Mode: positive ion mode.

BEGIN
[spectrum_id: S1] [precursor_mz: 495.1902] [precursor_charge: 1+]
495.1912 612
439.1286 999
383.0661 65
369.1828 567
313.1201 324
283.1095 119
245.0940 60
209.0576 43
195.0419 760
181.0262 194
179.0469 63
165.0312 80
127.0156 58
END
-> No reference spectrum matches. Candidate ion formulas, none certain: C21H37O9P2+, score 0.59. Top candidate: [M+H]+ of C21H36O9P2. Precursor loses C4H8 to 439.1286. RT 217 s.

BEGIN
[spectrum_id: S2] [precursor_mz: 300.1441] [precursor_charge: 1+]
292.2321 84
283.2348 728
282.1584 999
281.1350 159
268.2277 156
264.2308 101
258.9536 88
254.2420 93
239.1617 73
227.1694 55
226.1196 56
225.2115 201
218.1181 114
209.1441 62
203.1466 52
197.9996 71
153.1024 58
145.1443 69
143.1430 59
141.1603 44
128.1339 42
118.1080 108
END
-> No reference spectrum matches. Formula: undetermined. By mass alone: 153.1024 C8H13N2O+, 145.1443 C6H17N4+, 143.1430 C9H19O+. RT 223 s.

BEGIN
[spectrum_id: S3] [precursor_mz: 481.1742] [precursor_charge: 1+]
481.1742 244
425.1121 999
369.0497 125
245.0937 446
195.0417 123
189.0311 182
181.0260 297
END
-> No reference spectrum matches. Candidate ion formulas, none certain: C20H35O9P2+, score 0.77; C25H31NaO6P+, score 0.20. Top candidate: [M+H]+ of C20H34O9P2. Precursor loses C4H8 to 425.1121. RT 196 s.

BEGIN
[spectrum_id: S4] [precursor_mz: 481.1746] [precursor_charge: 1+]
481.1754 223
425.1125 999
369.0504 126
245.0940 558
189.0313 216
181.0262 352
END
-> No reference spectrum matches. Candidate ion formulas, none certain: C20H35O9P2+, score 0.14. Precursor loses C4H8 to 425.1125. RT 190 s.

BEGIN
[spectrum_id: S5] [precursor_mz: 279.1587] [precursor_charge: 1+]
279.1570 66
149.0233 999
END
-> Tentatively Dibutyl phthalate, CCCCOC(=O)c1ccccc1C(=O)OCCCC or a related isomer (C16H22O4, [M+H]+). RT 218 s.
Possible structures for C16H22O4 [M+H]+ (probability): Dibutyl phthalate, CCCCOC(=O)c1ccccc1C(=O)OCCCC 0.53; Octyl hydrogen phthalate, CCCCCCCCOC(=O)c1ccccc1C(=O)O 0.05; Diisobutyl phthalate, CC(C)COC(=O)c1ccccc1C(=O)OCC(C)C 0.04; Butyl isobutyl phthalate, CCCCOC(=O)c1ccccc1C(=O)OCC(C)C 0.03; not listed 0.35

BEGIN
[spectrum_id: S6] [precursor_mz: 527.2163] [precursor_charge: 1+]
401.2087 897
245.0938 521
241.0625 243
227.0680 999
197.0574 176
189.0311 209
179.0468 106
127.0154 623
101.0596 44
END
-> Fragments: 401.2087 C20H34O6P+, 227.0680 C7H16O6P+, 127.0154 C2H8O4P+. Likely formula C22H40O10P2 ([M+H]+, ion C22H41O10P2+). RT 220 s.
Possible structures for C22H40O10P2 [M+H]+ (probability): COP(=O)(OC)OCC(CO)(CO)COP(=O)(OC)Oc1ccc(C(C)(C)C)cc1C(C)(C)C (in silico) 0.14; not listed 0.86

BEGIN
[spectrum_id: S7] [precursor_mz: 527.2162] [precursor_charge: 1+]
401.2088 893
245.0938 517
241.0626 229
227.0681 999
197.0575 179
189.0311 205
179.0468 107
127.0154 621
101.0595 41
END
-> Likely formula C22H40O10P2 ([M+H]+, ion C22H41O10P2+). RT 240 s.
Possible structures for C22H40O10P2 [M+H]+ (probability): COP(=O)(OC)OCC(CO)(CO)COP(=O)(OC)Oc1ccc(C(C)(C)C)cc1C(C)(C)C (in silico) 0.14; not listed 0.86

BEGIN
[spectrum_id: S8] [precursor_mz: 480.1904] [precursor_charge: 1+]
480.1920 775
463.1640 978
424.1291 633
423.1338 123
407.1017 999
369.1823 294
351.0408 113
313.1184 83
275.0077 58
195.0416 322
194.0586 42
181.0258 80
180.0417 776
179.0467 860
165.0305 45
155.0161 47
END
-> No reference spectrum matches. Formula: undetermined. Precursor loses NH3 to 463.1640, C4H8 to 424.1291. RT 224 s.

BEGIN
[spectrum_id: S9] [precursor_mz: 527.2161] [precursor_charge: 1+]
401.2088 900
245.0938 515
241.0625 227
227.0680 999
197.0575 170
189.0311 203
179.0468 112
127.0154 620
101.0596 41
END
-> Likely formula C22H40O10P2 ([M+H]+, ion C22H41O10P2+). RT 230 s.
Possible structures for C22H40O10P2 [M+H]+ (probability): COP(=O)(OC)OCC(CO)(CO)COP(=O)(OC)Oc1ccc(C(C)(C)C)cc1C(C)(C)C (in silico) 0.14; not listed 0.86

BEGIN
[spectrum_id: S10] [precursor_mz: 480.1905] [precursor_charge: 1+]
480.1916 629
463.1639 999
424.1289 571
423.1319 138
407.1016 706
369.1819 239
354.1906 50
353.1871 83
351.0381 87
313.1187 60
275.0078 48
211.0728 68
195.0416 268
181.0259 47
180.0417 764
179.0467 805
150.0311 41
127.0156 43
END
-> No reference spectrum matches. Candidate ion formulas, none certain: C20H36NO8P2+, score 0.12. Precursor loses NH3 to 463.1639, C4H8 to 424.1289. RT 234 s.

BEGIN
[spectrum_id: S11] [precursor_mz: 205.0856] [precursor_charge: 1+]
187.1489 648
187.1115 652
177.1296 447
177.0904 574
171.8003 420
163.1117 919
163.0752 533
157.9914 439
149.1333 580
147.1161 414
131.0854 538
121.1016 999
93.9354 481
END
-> Ion formula probably C12H13O3+. RT 202 s.

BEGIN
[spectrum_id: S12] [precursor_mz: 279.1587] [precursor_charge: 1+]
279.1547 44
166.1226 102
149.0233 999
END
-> Tentatively Dibutyl phthalate, CCCCOC(=O)c1ccccc1C(=O)OCCCC or a related isomer (C16H22O4, [M+H]+). RT 204 s.
Possible structures for C16H22O4 [M+H]+ (probability): Dibutyl phthalate, CCCCOC(=O)c1ccccc1C(=O)OCCCC 0.52; Diisobutyl phthalate, CC(C)COC(=O)c1ccccc1C(=O)OCC(C)C 0.06; MEHP, CCCCC(CC)COC(=O)c1ccccc1C(=O)O 0.04; Octyl hydrogen phthalate, CCCCCCCCOC(=O)c1ccccc1C(=O)O 0.04; not listed 0.34

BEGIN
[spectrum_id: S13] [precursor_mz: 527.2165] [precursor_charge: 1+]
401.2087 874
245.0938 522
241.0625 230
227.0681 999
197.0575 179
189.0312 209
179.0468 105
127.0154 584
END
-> Fragment formulas: 401.2087 C20H34O6P+, 245.0938 C11H18O4P+, 227.0681 C7H16O6P+, 127.0154 C2H8O4P+. Likely formula C22H40O10P2 ([M+H]+, ion C22H41O10P2+). RT 212 s.
Possible structures for C22H40O10P2 [M+H]+ (probability): COP(=O)(OC)OCC(CO)(CO)COP(=O)(OC)Oc1ccc(C(C)(C)C)cc1C(C)(C)C (in silico) 0.14; not listed 0.86

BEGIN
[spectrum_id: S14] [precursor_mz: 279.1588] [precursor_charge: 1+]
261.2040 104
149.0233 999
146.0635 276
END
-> Tentatively Dibutyl phthalate, CCCCOC(=O)c1ccccc1C(=O)OCCCC or a related isomer (C16H22O4, [M+H]+). RT 192 s.
Possible structures for C16H22O4 [M+H]+ (probability): Dibutyl phthalate, CCCCOC(=O)c1ccccc1C(=O)OCCCC 0.53; Diisobutyl phthalate, CC(C)COC(=O)c1ccccc1C(=O)OCC(C)C 0.05; Octyl hydrogen phthalate, CCCCCCCCOC(=O)c1ccccc1C(=O)O 0.05; not listed 0.37

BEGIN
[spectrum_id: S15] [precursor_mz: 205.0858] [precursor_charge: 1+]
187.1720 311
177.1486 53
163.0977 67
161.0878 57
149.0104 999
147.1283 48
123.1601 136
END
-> Ion formula probably C12H13O3+. A better scan would help confirm this. Much of the strong signal is not assigned to this ion. RT 211 s.

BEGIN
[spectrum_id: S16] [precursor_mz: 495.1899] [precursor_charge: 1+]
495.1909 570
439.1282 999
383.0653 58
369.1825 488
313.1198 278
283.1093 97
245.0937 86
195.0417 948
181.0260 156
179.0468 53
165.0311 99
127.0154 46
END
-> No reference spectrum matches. Candidate ion formulas, none certain: C21H37O9P2+, score 0.86. Top candidate: [M+H]+ of C21H36O9P2. Precursor loses C4H8 to 439.1282. RT 249 s.

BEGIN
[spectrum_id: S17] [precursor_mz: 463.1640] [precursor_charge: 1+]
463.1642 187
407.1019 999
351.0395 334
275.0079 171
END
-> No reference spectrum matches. Candidate ion formulas, none certain: C20H33O8P2+, score 0.17. Precursor loses C4H8 to 407.1019. RT 229 s.

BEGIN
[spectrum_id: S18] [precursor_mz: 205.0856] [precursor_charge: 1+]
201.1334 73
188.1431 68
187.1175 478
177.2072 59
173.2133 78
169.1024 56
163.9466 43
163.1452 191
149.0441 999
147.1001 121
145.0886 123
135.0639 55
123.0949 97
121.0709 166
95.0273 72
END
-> Ion formula probably C12H13O3+. A better scan would help confirm this. Much of the strong signal is not assigned to this ion. RT 203 s.

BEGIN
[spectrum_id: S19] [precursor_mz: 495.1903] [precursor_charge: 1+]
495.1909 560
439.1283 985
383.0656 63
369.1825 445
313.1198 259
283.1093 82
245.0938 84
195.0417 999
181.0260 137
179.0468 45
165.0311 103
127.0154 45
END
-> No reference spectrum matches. Candidate ion formulas, none certain: C21H37O9P2+, score 0.60. Top candidate: [M+H]+ of C21H36O9P2. Assuming C21H37O9P2+: fragments: 439.1283 C17H29O9P2+, 195.0417 C6H12O5P+. Precursor loses C4H8 to 439.1283. RT 237 s.

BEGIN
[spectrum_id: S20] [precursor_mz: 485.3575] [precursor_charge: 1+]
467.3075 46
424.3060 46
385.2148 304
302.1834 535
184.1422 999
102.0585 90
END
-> Composition C26H49N2O6+; not identified further. A better scan would help confirm this. Much of the strong signal is not assigned to this ion. RT 202 s.

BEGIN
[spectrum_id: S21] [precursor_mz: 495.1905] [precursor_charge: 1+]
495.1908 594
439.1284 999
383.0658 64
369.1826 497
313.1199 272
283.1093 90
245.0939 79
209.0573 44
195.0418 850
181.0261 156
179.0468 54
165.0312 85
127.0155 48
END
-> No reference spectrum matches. Candidate ion formulas, none certain: C21H37O9P2+, score 0.45. Precursor loses C4H8 to 439.1284. RT 207 s.

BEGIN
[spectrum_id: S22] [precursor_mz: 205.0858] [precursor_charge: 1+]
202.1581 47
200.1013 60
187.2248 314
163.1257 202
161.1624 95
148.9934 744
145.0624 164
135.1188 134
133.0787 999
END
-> Ion formula probably C12H13O3+. A better scan would help confirm this. Much of the strong signal is not assigned to this ion. RT 189 s.

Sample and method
MS platform: LTQ Velos ETD
Method: lipidomics LC-MS/MS positive mode
Run type: pooled QC
Title: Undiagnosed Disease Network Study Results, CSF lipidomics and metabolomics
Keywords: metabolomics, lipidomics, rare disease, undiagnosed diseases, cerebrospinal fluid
